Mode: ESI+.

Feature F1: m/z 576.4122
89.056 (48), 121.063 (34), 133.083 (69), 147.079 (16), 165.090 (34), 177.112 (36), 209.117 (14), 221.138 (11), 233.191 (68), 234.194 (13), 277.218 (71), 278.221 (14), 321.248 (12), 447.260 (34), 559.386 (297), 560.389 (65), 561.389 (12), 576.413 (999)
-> Likely Anapoe-X-114, CC(C)(C)CC(C)(C)c1ccc(OCCOCCOCCOCCOCCOCCOCCOCCO)cc1 (C30H54O9, [M+NH4]+). Class: Benzene and substituted derivatives. Confidence 0.75. Retention time: 13.1 min.
Candidates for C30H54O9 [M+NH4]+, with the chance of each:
Anapoe-X-114, CC(C)(C)CC(C)(C)c1ccc(OCCOCCOCCOCCOCCOCCOCCOCCO)cc1: 75%
CCCCCCCCc1ccc(OCCOCCOCCOCCOCCOCCOCCOCCO)cc1: 4%
not listed: 21%
Assigned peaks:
576.413 = precursor
559.386 = C30H55O9+ loss of NH3
447.260 = C22H39O9+
277.218 = C18H29O2+
209.117 = C12H17O3+
177.112 = C8H17O4+
147.079 = C10H11O+

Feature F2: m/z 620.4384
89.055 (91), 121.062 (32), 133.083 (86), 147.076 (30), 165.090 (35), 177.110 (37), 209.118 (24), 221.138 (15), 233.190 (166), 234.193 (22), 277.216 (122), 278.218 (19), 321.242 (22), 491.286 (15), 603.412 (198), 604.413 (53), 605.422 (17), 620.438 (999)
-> [M+NH4]+ of C32H58O10; best candidate, uncertain: Igepal CA, CC(C)(C)CC(C)(C)c1ccc(OCCOCCOCCOCCOCCOCCOCCOCCOCCO)cc1. Class: Benzene and substituted derivatives. Confidence 0.59. Retention time: 13.1 min.
Candidates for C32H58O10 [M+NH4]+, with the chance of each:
Igepal CA, CC(C)(C)CC(C)(C)c1ccc(OCCOCCOCCOCCOCCOCCOCCOCCOCCO)cc1: 59%
CCCCCCCCc1ccc(OCCOCCOCCOCCOCCOCCOCCOCCOCCO)cc1: 13%
not listed: 28%
Assigned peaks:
620.438 = precursor
603.412 = C32H59O10+ loss of NH3
491.286 = C24H43O10+
321.242 = C20H33O3+
277.216 = C18H29O2+
221.138 = C10H21O5+
209.118 = C12H17O3+
177.110 = C8H17O4+

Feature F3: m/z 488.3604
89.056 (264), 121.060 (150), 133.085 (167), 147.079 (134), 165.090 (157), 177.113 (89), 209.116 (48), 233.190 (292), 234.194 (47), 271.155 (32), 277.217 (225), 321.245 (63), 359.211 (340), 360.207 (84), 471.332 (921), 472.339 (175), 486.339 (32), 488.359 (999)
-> Likely CC(C)(C)CC(C)(C)c1ccc(OCCOCCOCCOCCOCCOCCO)cc1 (C26H46O7, [M+NH4]+). Class: Benzene and substituted derivatives. Confidence 0.76. Retention time: 13.1 min.
Candidates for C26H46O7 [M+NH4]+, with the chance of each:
CC(C)(C)CC(C)(C)c1ccc(OCCOCCOCCOCCOCCOCCO)cc1: 76%
not listed: 24%
Assigned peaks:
488.359 = precursor
471.332 = C26H47O7+ loss of NH3
209.116 = C12H17O3+
147.079 = C10H11O+

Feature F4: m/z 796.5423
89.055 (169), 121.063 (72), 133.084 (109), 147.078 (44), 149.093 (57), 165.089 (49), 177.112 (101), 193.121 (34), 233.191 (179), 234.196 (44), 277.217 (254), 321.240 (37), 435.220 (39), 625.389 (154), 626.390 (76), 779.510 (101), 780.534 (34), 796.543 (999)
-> [M+NH4]+ of C40H74O14; best candidate, uncertain: Triton X-100.13, CC(C)(C)CC(C)(C)c1ccc(OCCOCCOCCOCCOCCOCCOCCOCCOCCOCCOCCOCCOCCO)cc1. Confidence 0.51. Retention time: 13.1 min.
Candidates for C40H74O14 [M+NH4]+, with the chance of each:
Triton X-100.13, CC(C)(C)CC(C)(C)c1ccc(OCCOCCOCCOCCOCCOCCOCCOCCOCCOCCOCCOCCOCCO)cc1: 51%
CCCCCCCCc1ccc(OCCOCCOCCOCCOCCOCCOCCOCCOCCOCCOCCOCCOCCO)cc1: 10%
not listed: 39%
Assigned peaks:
796.543 = precursor
779.510 = C40H75O14+ loss of NH3
435.220 = C20H35O10+
321.240 = C20H33O3+
277.217 = C18H29O2+
193.121 = C12H17O2+
177.112 = C8H17O4+

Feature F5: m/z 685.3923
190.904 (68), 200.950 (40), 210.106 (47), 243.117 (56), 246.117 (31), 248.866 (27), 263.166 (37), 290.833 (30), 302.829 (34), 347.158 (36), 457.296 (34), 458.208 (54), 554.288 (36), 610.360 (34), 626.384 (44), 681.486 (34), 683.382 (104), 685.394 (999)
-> Ion formula C34H62KO11+; adduct and structure open. This ion alone may not settle the call. Retention time: 13.1 min.

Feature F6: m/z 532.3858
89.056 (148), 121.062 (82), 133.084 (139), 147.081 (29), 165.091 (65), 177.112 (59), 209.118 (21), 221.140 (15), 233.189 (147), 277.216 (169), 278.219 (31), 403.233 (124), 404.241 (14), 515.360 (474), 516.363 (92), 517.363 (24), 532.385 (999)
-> Likely CC(C)(C)CC(C)(C)c1ccc(OCCOCCOCCOCCOCCOCCOCCO)cc1 (C28H50O8, [M+NH4]+). Class: Benzene and substituted derivatives. Confidence 0.76. Retention time: 13.1 min.
Candidates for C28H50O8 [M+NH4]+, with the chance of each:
CC(C)(C)CC(C)(C)c1ccc(OCCOCCOCCOCCOCCOCCOCCO)cc1: 76%
CCCCCC(C)(C)c1ccc(OCCOCCOCCOCCOCCOCCOCCO)cc1: 4%
not listed: 20%
Assigned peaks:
532.385 = precursor
515.360 = C28H51O8+ loss of NH3
403.233 = C20H35O8+
277.216 = C18H29O2+
209.118 = C12H17O3+
147.081 = C10H11O+

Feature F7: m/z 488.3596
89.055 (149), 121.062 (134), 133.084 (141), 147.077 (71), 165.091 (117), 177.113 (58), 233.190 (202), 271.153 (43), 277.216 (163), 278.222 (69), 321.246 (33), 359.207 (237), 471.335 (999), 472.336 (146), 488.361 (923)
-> Ion formula C26H50NO7+; adduct and structure open. This scan alone may not settle the call. Retention time: 13.1 min.

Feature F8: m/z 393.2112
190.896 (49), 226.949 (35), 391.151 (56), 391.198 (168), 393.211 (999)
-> Ion formula C16H34NaO9+; adduct and structure open. This ion alone may not settle the call. Retention time: 13.1 min.

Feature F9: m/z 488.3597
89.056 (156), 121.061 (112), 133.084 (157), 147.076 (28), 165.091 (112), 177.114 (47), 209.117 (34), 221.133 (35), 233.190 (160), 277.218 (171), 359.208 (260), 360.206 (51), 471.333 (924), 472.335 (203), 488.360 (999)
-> Likely CC(C)(C)CC(C)(C)c1ccc(OCCOCCOCCOCCOCCOCCO)cc1 (C26H46O7, [M+NH4]+). Class: Benzene and substituted derivatives. Confidence 0.76. Retention time: 13.1 min.
Candidates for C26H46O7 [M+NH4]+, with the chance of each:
CC(C)(C)CC(C)(C)c1ccc(OCCOCCOCCOCCOCCOCCO)cc1: 76%
not listed: 24%
Assigned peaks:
488.360 = precursor
471.333 = C26H47O7+ loss of NH3
359.208 = C18H31O7+

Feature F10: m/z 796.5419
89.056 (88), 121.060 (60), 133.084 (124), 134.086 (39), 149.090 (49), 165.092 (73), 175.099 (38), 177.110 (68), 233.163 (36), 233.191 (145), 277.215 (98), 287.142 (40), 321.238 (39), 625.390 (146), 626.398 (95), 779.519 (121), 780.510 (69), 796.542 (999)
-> Ion formula C40H78NO14+; adduct and structure open. This scan alone may not settle the call. Retention time: 13.1 min.

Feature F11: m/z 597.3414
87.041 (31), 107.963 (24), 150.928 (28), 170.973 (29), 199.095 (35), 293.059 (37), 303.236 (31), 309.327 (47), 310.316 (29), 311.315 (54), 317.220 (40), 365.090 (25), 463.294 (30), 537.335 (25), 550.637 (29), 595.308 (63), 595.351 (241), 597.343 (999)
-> Ion formula C30H54KO9+; adduct and structure open. This ion alone may not settle the call. Retention time: 13.1 min.

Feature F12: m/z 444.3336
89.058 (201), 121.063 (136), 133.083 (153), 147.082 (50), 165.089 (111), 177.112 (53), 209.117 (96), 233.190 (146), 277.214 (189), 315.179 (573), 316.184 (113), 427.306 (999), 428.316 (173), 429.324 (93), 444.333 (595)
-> Likely CC(C)(C)CC(C)(C)c1ccc(OCCOCCOCCOCCOCCO)cc1 (C24H42O6, [M+NH4]+). Class: Benzene and substituted derivatives. Confidence 0.73. Retention time: 13.1 min.
Candidates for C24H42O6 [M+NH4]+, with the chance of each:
CC(C)(C)CC(C)(C)c1ccc(OCCOCCOCCOCCOCCO)cc1: 73%
CCCCCC(C)(C)c1ccc(OCCOCCOCCOCCOCCO)cc1: 5%
not listed: 22%
Assigned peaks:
444.333 = precursor
427.306 = C24H43O6+ loss of NH3
315.179 = C16H27O6+
209.117 = C12H17O3+

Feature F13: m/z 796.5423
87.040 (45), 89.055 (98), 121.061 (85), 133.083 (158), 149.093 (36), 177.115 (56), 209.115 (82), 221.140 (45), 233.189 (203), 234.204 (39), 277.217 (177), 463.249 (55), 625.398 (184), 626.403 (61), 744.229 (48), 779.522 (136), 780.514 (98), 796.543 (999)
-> Tentative composition C40H78NO14+. Confidence 0.56. Retention time: 13.1 min.
Assigned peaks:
796.543 = precursor
780.514 = C39H74NO14+ loss of CH4
463.249 = C22H39O10+
277.217 = C18H29O2+
234.204 = C12H28NO3+
209.115 = C12H17O3+

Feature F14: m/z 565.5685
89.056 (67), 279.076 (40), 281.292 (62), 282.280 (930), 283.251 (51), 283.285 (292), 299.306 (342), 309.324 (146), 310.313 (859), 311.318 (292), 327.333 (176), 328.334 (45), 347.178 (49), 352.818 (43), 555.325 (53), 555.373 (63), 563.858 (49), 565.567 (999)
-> [M+H]+ of C36H72N2O2; probably N-[2-(hexadecanoylamino)ethyl]octadecanamide, CCCCCCCCCCCCCCCCCC(=O)NCCNC(=O)CCCCCCCCCCCCCCC or a near isomer. Class: Fatty Acyls. Confidence 0.77. Retention time: 13.1 min.
Candidates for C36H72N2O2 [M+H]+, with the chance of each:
N-[2-(hexadecanoylamino)ethyl]octadecanamide, CCCCCCCCCCCCCCCCCC(=O)NCCNC(=O)CCCCCCCCCCCCCCC: 77%
not listed: 23%
Assigned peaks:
565.567 = precursor
327.333 = C20H43N2O+
309.324 = C20H41N2+
299.306 = C18H39N2O+
282.280 = C18H36NO+
281.292 = C18H37N2+

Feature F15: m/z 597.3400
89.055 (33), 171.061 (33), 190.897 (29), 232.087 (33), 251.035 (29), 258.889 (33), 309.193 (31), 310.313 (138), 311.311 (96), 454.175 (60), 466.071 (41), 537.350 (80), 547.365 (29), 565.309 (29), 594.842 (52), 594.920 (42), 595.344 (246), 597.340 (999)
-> Ion formula C30H54KO9+; adduct and structure open. This ion alone may not settle the call. Retention time: 13.1 min.

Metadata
Organism or sample type: Citrus sinensis
Mass spectrometer: maXis 4G
Sample metadata: material: leaf; extract: ethanol (100%)
Study: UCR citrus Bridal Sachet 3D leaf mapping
Tags: citrus, orange, HLB, greening, leaf
